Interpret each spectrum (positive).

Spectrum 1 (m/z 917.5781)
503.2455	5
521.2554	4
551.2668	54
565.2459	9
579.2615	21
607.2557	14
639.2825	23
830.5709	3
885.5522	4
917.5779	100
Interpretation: Ion formula probably C56H77N4O7+. Estimated probability 0.63. RT 22.4 min.
Peaks: 551.2668 C33H35N4O4+ | 565.2459 C33H33N4O5+ | 579.2615 C34H35N4O5+ | 607.2557 C35H35N4O6+ | 639.2825 C36H39N4O7+ | 885.5522 C55H73N4O6+ (CH4O lost) | 917.5779 precursor
Chance of each structure for C56H76N4O7 [M+H]+: C=Cc1c(C)c2cc3nc(c4c5nc(cc6[nH]c(cc1[nH]2)c(C)c6CC)C(C)=C5C(=O)OC4(OC)C(=O)OC)C(CCC(=O)OCC=C(C)CCCC(C)CCCC(C)CCCC(C)C)C3C, p=38% | C=Cc1c2[nH]c(c1C)C=C1N=C(C(=C(O)C(=O)OC)C3=NC(=CC4=NC(=C2)C(C)=C4CC)C(C)=C3C(=O)OC)C(CCC(=O)OCC=C(C)CCCC(C)CCCC(C)CCCC(C)C)C1C, p=3% | other, p=59%

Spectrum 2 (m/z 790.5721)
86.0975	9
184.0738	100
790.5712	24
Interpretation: Composition C46H81NO7P+; not identified further. Likely class: Glycerophospholipids. A better scan would help confirm this. Estimated probability 0.90. RT 22.6 min.
Peaks: 86.0975 C5H12N+ | 790.5712 precursor

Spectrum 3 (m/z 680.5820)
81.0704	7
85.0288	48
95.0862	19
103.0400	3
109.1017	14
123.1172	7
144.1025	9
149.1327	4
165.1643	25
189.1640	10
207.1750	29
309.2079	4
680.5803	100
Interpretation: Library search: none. Ranked ion formulas (unconfirmed): C41H78NO6+ 0.81. Under C41H78NO6+: main product ions: 309.2079 C18H29O4+, 207.1750 C14H23O+, 189.1640 C14H21+, 165.1643 C12H21+, 149.1327 C11H17+, 123.1172 C9H15+, 109.1017 C8H13+, 103.0400 C4H7O3+, 95.0862 C7H11+, 85.0288 C4H5O2+, 81.0704 C6H9+. RT 22.7 min.

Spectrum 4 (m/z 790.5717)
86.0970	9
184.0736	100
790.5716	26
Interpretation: Ion formula probably C46H81NO7P+. Likely class: Glycerophospholipids. Estimated probability 0.90. RT 22.8 min.
Peaks: 86.0970 C5H12N+ | 790.5716 precursor

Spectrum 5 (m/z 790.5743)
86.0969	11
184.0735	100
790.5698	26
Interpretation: Ion formula probably C46H81NO7P+. Likely class: Glycerophospholipids. A better scan would help confirm this. Estimated probability 0.89. RT 22.8 min.
Peaks: 86.0969 C5H12N+ | 790.5698 precursor

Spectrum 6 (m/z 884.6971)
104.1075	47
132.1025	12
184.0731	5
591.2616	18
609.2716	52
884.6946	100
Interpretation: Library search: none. No formula scored well. Low-mass fragments fit 132.1025 C6H14NO2+, 104.1075 C5H14NO+. Possible markers: 104.1075 (choline). RT 22.8 min.

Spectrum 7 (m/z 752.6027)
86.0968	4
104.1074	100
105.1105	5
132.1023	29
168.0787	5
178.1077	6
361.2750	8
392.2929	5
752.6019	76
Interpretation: Ion formula probably C44H82NO8+. RT 22.8 min.
Peaks: 104.1074 C5H14NO+ | 132.1023 C6H14NO2+ | 178.1077 C7H16NO4+ | 361.2750 C23H37O3+ | 752.6019 precursor

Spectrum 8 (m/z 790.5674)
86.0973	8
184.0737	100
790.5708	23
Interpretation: Ion formula probably C44H82NNaO7P+. Another ion of the same compound would help confirm this. Estimated probability 0.78. RT 22.9 min.
Peaks: 86.0973 C5H12N+ | 790.5708 precursor

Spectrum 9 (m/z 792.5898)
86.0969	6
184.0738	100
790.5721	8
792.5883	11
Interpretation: C46H83NO7P+; most likely C46H82NO7P as [M+H]+. No structure assigned. Likely class: Glycerophospholipids. Estimated probability 0.91. RT 22.9 min.
Peaks: 86.0969 C5H12N+ | 792.5883 precursor

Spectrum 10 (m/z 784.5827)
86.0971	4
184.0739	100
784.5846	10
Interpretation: C44H83NO8P+; most likely C44H82NO8P as [M+H]+. No structure assigned. Likely class: Glycerophospholipids. A better scan would help confirm this. Estimated probability 0.87. RT 23.2 min.

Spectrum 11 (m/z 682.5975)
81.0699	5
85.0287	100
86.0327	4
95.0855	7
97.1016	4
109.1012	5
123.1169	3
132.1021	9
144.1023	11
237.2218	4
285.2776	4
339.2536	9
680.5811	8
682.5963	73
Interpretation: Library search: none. Ranked ion formulas (unconfirmed): C41H80NO6+ 0.82. Under C41H80NO6+: assigned ions: 339.2536 C20H35O4+, 109.1012 C8H13+, 95.0855 C7H11+, 85.0287 C4H5O2+, 81.0699 C6H9+. RT 23.2 min.

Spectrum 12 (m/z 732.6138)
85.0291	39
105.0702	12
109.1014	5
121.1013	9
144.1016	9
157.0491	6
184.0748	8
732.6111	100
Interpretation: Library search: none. No formula scored well. Low-mass fragments fit 121.1013 C9H13+, 109.1014 C8H13+, 105.0702 C8H9+, 85.0291 C4H5O2+. RT 23.2 min.

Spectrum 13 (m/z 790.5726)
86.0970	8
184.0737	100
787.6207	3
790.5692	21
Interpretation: C46H81NO7P+; most likely C46H80NO7P as [M+H]+. No structure assigned. Likely class: Glycerophospholipids. Estimated probability 0.76. RT 23.2 min.
Peaks: 86.0970 C5H12N+ | 790.5692 precursor

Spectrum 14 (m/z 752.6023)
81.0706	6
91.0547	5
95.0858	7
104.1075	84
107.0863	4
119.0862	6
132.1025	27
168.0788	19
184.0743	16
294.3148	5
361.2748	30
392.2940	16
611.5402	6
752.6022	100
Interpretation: Ion formula probably C44H82NO8+. RT 23.3 min.
Peaks: 81.0706 C6H9+ | 91.0547 C7H7+ | 95.0858 C7H11+ | 104.1075 C5H14NO+ | 107.0863 C8H11+ | 119.0862 C9H11+ | 132.1025 C6H14NO2+ | 168.0788 C9H12O3+• | 294.3148 C20H40N+ | 361.2748 C23H37O3+ | 392.2940 C27H38NO+ | 611.5402 C41H71O3+ | 752.6022 precursor

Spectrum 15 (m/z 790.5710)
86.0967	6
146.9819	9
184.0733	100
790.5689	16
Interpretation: Ion formula probably C44H82NNaO7P+. Likely class: Glycerophospholipids. Estimated probability 0.74. RT 23.7 min.
Peaks: 86.0967 C5H12N+ | 146.9819 C2H5NaO4P+ | 790.5689 precursor

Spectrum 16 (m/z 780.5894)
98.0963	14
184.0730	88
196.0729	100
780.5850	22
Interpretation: Ion formula probably C45H83NO7P+. RT 23.9 min.
Peaks: 98.0963 C6H12N+ | 196.0729 C6H15NO4P+ | 780.5850 precursor

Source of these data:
Organism or sample type: Orbicella faveolata
Acquired on: impact II
Preparation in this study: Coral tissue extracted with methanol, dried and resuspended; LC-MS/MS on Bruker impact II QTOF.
Material: coral tissue extract
Time: Fall
Health: healthy (SCTLD absent)
Setting: Sand
Study: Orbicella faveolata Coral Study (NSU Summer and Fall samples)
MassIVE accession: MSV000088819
